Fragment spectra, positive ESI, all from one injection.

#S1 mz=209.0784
150.041 5 C5H4N5O+ loss of C2H5NO
167.068 100
191.068 5 C7H7N6O+ loss of H2O
209.078 42 C7H9N6O2+ (precursor)
Interpretation: Ion C7H9N6O2+, likely [M+H]+ of C7H8N6O2; structure open. Collision energy 27.5.
Structure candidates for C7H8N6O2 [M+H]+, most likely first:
- 46% N'-(6-oxo-1,7-dihydropurin-2-yl)acetohydrazide, CC(=O)NNc1nc2nc[nH]c2c(=O)[nH]1
- 54% something else

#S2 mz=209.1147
79.055 1 C6H7+
91.055 14 C7H7+
93.070 3 C7H9+
105.070 5 C8H9+
107.049 2 C7H7O+
107.086 2 C8H11+
117.070 1 C9H9+ loss of CH9NaO3
119.086 8 C9H11+ loss of CH7NaO3
121.065 2 C8H9O+ loss of C2H9NaO2
121.101 3 C9H13+ loss of CH5NaO3
123.080 2 C8H11O+ loss of C2H7NaO2
133.065 2
135.080 4 C9H11O+ loss of CH7NaO2
147.080 5
149.096 2 C10H13O+ loss of H5NaO2
161.132 2
163.075 3
165.091 4
179.086 2
191.070 4
194.109 3
209.115 100 C10H18NaO3+ (precursor)
Interpretation: Tentative composition C10H18NaO3+. The call may need more than this one scan. Collision energy 27.5.

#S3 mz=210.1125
91.055 100 C7H7+
103.055 3
119.049 17 C8H7O+ loss of C3H9NO2
134.096 14 C9H12N+ loss of C2H4O3
210.112 26 C11H16NO3+ (precursor)
Interpretation: Ion C11H16NO3+, likely [M+H]+ of C11H15NO3; structure open. Collision energy 27.5.
Structure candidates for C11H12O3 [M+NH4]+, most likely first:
- 16% Ethyl 3-phenylglycidate, CCOC(=O)C1OC1c1ccccc1
- 84% something else

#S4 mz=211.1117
69.034 1 C4H5O+
91.055 1
105.070 1 C8H9+
119.085 1 C9H11+ loss of C6H4O
119.957 1
141.070 3 C11H9+ loss of C4H6O
142.077 1
152.062 1
155.086 10 C12H11+ loss of C3H4O
165.070 2 C13H9+ loss of C2H6O
167.085 3 C13H11+ loss of C2H4O
168.093 4 C13H12+•
169.101 8 C13H13+ loss of C2H2O
178.078 8 C14H10+•
181.064 5 C13H9O+ loss of C2H6
181.101 2 C14H13+ loss of CH2O
183.081 2 C13H11O+ loss of C2H4
183.117 10 C14H15+ loss of CO
193.101 9 C15H13+ loss of H2O
196.089 16 C14H12O+•
196.124 7
211.112 100 C15H15O+ (precursor)
Interpretation: Ion C15H15O+, likely [M+H]+ of C15H14O; structure open. Collision energy 27.5.

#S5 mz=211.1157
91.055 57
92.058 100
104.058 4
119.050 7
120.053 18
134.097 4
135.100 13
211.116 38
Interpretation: Precursor loses C3H9NO2 to 120.053. By mass alone: 91.055 C7H7+. Formula: undetermined. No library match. Collision energy 27.5.

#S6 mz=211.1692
55.055 7 C4H7+
67.055 11 C5H7+
69.071 12 C5H9+
81.071 18 C6H9+
83.050 13 C5H7O+
83.086 7 C6H11+
93.070 8 C7H9+
95.086 36 C7H11+
107.086 21 C8H11+
109.065 10 C7H9O+
109.102 100 C8H13+
119.086 23
121.101 11 C9H13+ loss of C4H10O2
123.081 12 C8H11O+ loss of C5H12O
123.117 11 C9H15+ loss of C4H8O2
133.101 19 C10H13+ loss of C3H10O2
135.117 81 C10H15+ loss of C3H8O2
137.096 20 C9H13O+ loss of C4H10O
151.112 12 C10H15O+ loss of C3H8O
151.148 12 C11H19+ loss of C2H4O2
175.148 21 C13H19+ loss of 2 H2O
193.158 17 C13H21O+ loss of H2O
Interpretation: Ion C13H23O2+, likely [M+H]+ of C13H22O2; structure open. Collision energy 27.5.

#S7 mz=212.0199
136.022 5 C7H6NS+ (*c1nc2ccccc2s1)
165.978 14 C7H4NS2+ loss of C2H6O
167.994 100 C7H6NS2+ loss of C2H4O
194.009 80 C9H8NS2+ loss of H2O
212.020 82 C9H10NOS2+ (precursor)
Interpretation: Likely 2-(1,3-benzothiazol-2-ylsulfanyl)ethanol, OCCSc1nc2ccccc2s1 (C9H9NOS2, [M+H]+). Collision energy 27.5.
Structure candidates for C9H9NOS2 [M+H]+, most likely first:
- 79% 2-(1,3-benzothiazol-2-ylsulfanyl)ethanol, OCCSc1nc2ccccc2s1
- 21% something else

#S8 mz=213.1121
103.055 10 C8H7+
105.070 10 C8H9+
107.049 10 C7H7O+
135.081 40 C9H11O+ loss of C2H6O3
163.075 17 C10H11O2+ loss of CH6O2
167.070 100 C9H11O3+ loss of C2H6O
180.078 4
195.102 18 C11H15O3+ loss of H2O
213.112 5 C11H17O4+ (precursor)
Interpretation: Tentatively 4-(3-hydroxypropyl)-2,6-dimethoxyphenol, COc1cc(CCCO)cc(OC)c1O (C11H16O4, [M+H]+). Collision energy 27.5.
Structure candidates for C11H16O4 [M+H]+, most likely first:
- 67% 4-(3-hydroxypropyl)-2,6-dimethoxyphenol, COc1cc(CCCO)cc(OC)c1O
- 33% something else

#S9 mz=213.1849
55.055 5 C4H7+
69.071 9 C5H9+
71.050 5 C4H7O+
81.070 15 C6H9+
83.086 11 C6H11+
93.070 12 C7H9+
95.086 31 C7H11+
97.102 6 C7H13+
99.081 18 C6H11O+
107.086 32 C8H11+
109.101 8 C8H13+
111.081 15 C7H11O+
113.096 4 C7H13O+
121.101 58
125.096 9 C8H13O+ loss of C5H12O
135.117 13 C10H15+ loss of C3H10O2
137.132 10 C10H17+ loss of C3H8O2
149.133 6 C11H17+ loss of C2H8O2
177.164 100 C13H21+ loss of 2 H2O
195.174 12 C13H23O+ loss of H2O
213.185 8 C13H25O2+ (precursor)
Interpretation: Ion C13H25O2+, likely [M+H]+ of C13H24O2; structure open. Collision energy 27.5.

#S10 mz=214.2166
57.071 4 C4H9+
58.030 1 C2H4NO+
71.086 1 C5H11+
74.097 1 C4H12N+
88.076 4 C4H10NO+
90.904 1
90.948 2
102.092 10 C5H12NO+
107.917 1
116.107 4 C6H14NO+ loss of C7H14
124.967 1
131.930 7
149.940 10
149.960 2
172.976 1
214.217 100 C13H28NO+ (precursor)
Interpretation: Ion C13H28NO+, likely [M+H]+ of C13H27NO; structure open. Collision energy 27.5.
Structure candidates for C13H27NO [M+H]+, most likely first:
- 48% N-methyldodecanamide, CCCCCCCCCCCC(=O)NC
- 4% Tridecanamide, CCCCCCCCCCCCC(N)=O
- 48% something else

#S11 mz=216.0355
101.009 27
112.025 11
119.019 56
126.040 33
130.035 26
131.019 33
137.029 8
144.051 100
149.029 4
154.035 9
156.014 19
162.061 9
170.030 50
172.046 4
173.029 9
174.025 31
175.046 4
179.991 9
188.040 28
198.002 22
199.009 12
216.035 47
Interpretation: Reads as magnesium adduct ion (MgC6H10NO6+). Collision energy 27.5.

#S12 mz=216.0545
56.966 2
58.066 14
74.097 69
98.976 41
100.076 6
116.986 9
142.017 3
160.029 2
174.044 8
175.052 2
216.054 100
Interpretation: Reads as calcium adduct ion (CaC7H14NO4+). Collision energy 27.5.

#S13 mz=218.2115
57.071 4 C4H9+
70.066 6 C4H8N+
71.086 3 C5H11+
88.076 15 C4H10NO+
102.092 4 C5H12NO+
106.087 10 C4H12NO2+
174.185 1 C10H24NO+ loss of C2H4O
200.201 9 C12H26NO+ loss of H2O
218.211 100 C12H28NO2+ (precursor)
Interpretation: Tentatively 2-[2-hydroxyethyl(octyl)amino]ethanol, CCCCCCCCN(CCO)CCO (C12H27NO2, [M+H]+). Collision energy 27.5.
Structure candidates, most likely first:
- 60% 2-[2-hydroxyethyl(octyl)amino]ethanol, CCCCCCCCN(CCO)CCO as [M+H]+
- 7% Dodecanoic acid, CCCCCCCCCCCC(=O)O as [M+NH4]+
- 33% something else

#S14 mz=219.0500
61.029 19 C2H5O2+
71.014 35 C3H3O2+
75.045 60 C3H7O2+
87.045 22 C4H7O2+
89.024 11 C3H5O3+
103.039 83 C4H7O3+
131.034 15 C5H7O4+ loss of C3H4O3
159.029 100 C6H7O5+ loss of C2H4O2
187.024 11 C7H7O6+ loss of CH4O
219.050 12 C8H11O7+ (precursor)
Interpretation: Ion C8H11O7+, likely [M+H]+ of C8H10O7; structure open. Collision energy 27.5.

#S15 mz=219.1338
60.045 100 C2H6NO+
81.034 4
86.097 78 C5H12N+
87.056 5 C3H7N2O+
128.107 4 C7H14NO+ loss of C2H5NO3
132.102 63 C6H14NO2+ loss of C3H5NO2
173.128 28 C8H17N2O2+ loss of CH2O2
201.124 7 C9H17N2O3+ loss of H2O
219.135 15 C9H19N2O4+ (precursor)
Interpretation: Tentatively Serylleucine, CC(C)CC(NC(=O)C(N)CO)C(=O)O or a related isomer (C9H18N2O4, [M+H]+). Collision energy 27.5.
Structure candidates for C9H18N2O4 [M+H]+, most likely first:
- 65% Serylleucine, CC(C)CC(NC(=O)C(N)CO)C(=O)O
- 5% Ser-Ile, CCC(C)C(NC(=O)C(N)CO)C(=O)O
- 30% something else

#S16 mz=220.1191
57.034 7 C3H5O+
71.050 2
84.045 2 C4H6NO+
85.065 20 C5H9O+
86.097 2
136.062 52 C5H6N5+ loss of C5H8O
155.046 3
174.149 4
192.065 2
220.119 100 C10H14N5O+ (precursor)
Interpretation: Tentatively Zeatin, CC(=CCNc1nc[nH]c2ncnc1-2)CO or a related isomer (C10H13N5O, [M+H]+). Collision energy 27.5.
Structure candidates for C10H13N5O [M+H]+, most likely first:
- 49% Zeatin, CC(=CCNc1nc[nH]c2ncnc1-2)CO
- 19% 1-(6-aminopurin-9-yl)pentan-3-one, CCC(=O)CCn1cnc2c(N)ncnc21
- 32% something else

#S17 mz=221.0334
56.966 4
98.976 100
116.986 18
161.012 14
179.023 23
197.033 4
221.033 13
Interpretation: Precursor loses C2H2O to 179.023, C2H4O2 to 161.012. Formula: undetermined. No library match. Collision energy 27.5.

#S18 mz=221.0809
178.063 3 C10H10O3+•
179.086 1
191.085 1
193.102 1
206.057 4 C11H10O4+•
206.109 4
221.081 100 C12H13O4+ (precursor)
Interpretation: Ion C12H13O4+, likely [M+H]+ of C12H12O4; structure open. Collision energy 27.5.
Structure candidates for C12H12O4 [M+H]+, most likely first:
- 30% Eugenitin, COc1cc2oc(C)cc(=O)c2c(O)c1C
- 6% Isoeugenitin, COc1cc(O)c2c(=O)cc(C)oc2c1C
- 5% 6,8-dimethoxy-7-methylchromen-2-one, COc1cc2ccc(=O)oc2c(OC)c1C
- 59% something else

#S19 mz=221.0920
123.055 1 C6H7N2O+ loss of C5H6O2
124.040 1 C6H6NO2+ loss of C5H7NO
143.085 1
145.065 1
171.080 3
175.050 1
175.075 3
176.058 14 C9H8N2O2+•
177.066 26 C9H9N2O2+ loss of C2H4O
177.090 9
178.087 1
203.107 5
221.092 100 C11H13N2O3+ (precursor)
Interpretation: Ion C11H13N2O3+, likely [M+H]+ of C11H12N2O3; structure open. Collision energy 27.5.

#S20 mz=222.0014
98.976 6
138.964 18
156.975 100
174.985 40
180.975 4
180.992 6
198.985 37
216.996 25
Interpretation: Reads as inorganic or metal-containing ion. Collision energy 27.5.

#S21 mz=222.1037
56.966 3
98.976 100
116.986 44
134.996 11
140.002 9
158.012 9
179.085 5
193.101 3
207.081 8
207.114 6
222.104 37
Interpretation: Reads as calcium adduct ion (CaC10H18N2O+). Collision energy 27.5.

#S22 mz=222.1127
60.045 3 C2H6NO+
98.976 28
103.055 12 C8H7+
116.986 13
131.049 56 C9H7O+ loss of C3H9NO2
134.996 4
137.060 5 C8H9O2+ loss of C4H7NO
140.002 3
152.057 2
158.012 3
163.075 33 C10H11O2+ loss of C2H5NO
176.071 3 C10H10NO2+ loss of C2H6O
176.090 3
180.102 3 C10H14NO2+ loss of C2H2O
189.078 4
190.086 3 C11H12NO2+ loss of CH4O
194.044 2
204.102 3 C12H14NO2+ loss of H2O
207.089 9 C11H13NO3+•
222.112 100 C12H16NO3+ (precursor)
Interpretation: Ion C12H16NO3+, likely [M+H]+ of C12H15NO3; structure open. Collision energy 27.5.
Structure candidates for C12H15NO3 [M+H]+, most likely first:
- 48% N-[3-(4-hydroxy-3-methoxyphenyl)prop-2-enyl]acetamide, COc1cc(C=CCNC(C)=O)ccc1O
- 4% N-[3-(3-hydroxy-4-methoxyphenyl)prop-2-enyl]acetamide, COc1ccc(C=CCNC(C)=O)cc1O
- 48% something else

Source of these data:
Study organism: Taxus wallichiana var. chinensis
MS platform: Q Exactive
Study: Reference metabolome of Taxus wallichiana var. chinensis, several tissues, redundant spectra removed
